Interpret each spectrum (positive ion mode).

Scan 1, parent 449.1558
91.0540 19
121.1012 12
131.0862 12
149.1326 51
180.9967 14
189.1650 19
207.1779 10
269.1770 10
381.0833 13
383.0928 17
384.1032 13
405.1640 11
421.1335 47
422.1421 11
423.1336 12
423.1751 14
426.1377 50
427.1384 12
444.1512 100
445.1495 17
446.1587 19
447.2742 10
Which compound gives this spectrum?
Tentative composition C19H31KNaO8+. Another ion of the same compound would help confirm this. Much of the strong signal is not assigned to this ion. Retention time: 212 s.

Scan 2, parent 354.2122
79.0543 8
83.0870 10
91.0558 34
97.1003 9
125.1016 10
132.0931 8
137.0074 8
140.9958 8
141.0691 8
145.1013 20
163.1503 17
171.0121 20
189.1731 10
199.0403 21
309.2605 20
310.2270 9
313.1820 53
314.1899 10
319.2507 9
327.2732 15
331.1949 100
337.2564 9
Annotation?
Tentative composition C15H32NO8+. This spectrum alone may not be enough to confirm it. Much of the strong signal is not assigned to this ion. Retention time: 213 s.

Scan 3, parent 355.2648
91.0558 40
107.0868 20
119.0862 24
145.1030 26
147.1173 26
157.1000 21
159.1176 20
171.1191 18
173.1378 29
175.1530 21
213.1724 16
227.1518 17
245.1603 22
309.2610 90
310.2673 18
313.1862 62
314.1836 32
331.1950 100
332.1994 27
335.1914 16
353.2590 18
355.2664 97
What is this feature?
Assigned ions: 309.2610 C23H33+, 91.0558 C7H7+. Tentative composition C24H35O2+. May be an in-source fragment. Much of the strong signal is not assigned to this ion. Retention time: 216 s.

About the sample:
Organism or sample type: Homo sapiens
Mass spectrometer: maXis
Run details: extract: 90% ethanol; material: feces (swab extract)
Study: AMG 500 09202016
